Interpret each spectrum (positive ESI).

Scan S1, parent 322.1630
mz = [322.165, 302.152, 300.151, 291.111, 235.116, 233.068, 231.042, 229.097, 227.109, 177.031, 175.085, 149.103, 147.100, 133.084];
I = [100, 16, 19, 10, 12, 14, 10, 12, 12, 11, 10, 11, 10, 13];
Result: Ion formula probably C15H25NNaO5+. This ion alone may not settle the call. Observed at 193 s.

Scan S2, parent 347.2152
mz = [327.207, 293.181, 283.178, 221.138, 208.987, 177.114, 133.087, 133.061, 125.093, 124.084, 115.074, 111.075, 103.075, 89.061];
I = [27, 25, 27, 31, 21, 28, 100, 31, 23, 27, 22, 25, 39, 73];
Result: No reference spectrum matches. No formula scored well. Neutral losses: HF to 327.207, 3 H2O to 293.181. Fragments with one fitting formula: 89.061 C4H9O2+. Often a marker: 89.061 (polyethylene glycol unit); isomers are possible. Observed at 200 s.

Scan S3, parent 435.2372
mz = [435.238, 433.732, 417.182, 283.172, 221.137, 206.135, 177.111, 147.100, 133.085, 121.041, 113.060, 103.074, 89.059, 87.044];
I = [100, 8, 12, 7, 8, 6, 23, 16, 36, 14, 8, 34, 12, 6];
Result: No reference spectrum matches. No formula scored well. Fragments with one fitting formula: 89.059 C4H9O2+, 87.044 C4H7O2+. Often a marker: 89.059 (polyethylene glycol unit); isomers are possible. Observed at 211 s.

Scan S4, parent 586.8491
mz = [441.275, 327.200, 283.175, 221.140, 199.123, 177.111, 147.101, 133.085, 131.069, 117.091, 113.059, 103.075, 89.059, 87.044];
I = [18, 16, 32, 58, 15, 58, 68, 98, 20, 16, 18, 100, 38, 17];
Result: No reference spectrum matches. No formula scored well. Fragments with one fitting formula: 89.059 C4H9O2+, 87.044 C4H7O2+. Often a marker: 89.059 (polyethylene glycol unit); isomers are possible. Observed at 227 s.

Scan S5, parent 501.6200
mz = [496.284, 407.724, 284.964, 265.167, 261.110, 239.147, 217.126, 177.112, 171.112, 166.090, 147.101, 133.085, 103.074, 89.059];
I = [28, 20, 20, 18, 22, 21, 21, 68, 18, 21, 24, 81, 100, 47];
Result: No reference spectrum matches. No formula scored well. Fragments with one fitting formula: 89.059 C4H9O2+. Often a marker: 89.059 (polyethylene glycol unit); isomers are possible. Observed at 237 s.

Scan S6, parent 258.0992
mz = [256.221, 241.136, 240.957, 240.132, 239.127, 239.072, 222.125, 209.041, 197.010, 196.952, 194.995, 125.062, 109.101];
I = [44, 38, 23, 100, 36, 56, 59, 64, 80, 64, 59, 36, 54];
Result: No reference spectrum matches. No formula scored well. Neutral losses: HCl to 222.125. Fragments with one fitting formula: 125.062 C7H9O2+. Observed at 247 s.

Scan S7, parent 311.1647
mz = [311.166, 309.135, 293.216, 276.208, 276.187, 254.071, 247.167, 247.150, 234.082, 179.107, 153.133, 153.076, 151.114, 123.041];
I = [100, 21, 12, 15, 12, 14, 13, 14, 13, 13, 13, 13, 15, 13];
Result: Ion formula probably C18H24NaO3+. This ion alone may not settle the call. Observed at 269 s.

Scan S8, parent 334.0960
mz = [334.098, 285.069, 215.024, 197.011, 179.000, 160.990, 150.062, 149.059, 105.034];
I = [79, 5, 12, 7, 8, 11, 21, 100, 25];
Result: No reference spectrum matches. No formula scored well. Observed at 326 s.

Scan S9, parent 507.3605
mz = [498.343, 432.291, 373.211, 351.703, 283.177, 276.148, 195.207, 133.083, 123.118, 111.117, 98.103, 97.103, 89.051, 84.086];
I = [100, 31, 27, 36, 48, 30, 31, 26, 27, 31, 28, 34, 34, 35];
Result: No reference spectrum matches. No formula scored well. Fragments with one fitting formula: 123.118 C9H15+, 111.117 C8H15+. Observed at 470 s.

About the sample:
Organism or sample type: Homo sapiens
Acquired on: maXis
Preparation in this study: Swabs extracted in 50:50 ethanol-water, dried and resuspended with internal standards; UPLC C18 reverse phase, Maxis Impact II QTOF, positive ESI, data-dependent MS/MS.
Clinical group: healthy
Time: Week 5
Material: skin swab, chest
Method: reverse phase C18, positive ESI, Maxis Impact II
Dataset: Lululemon clothes study
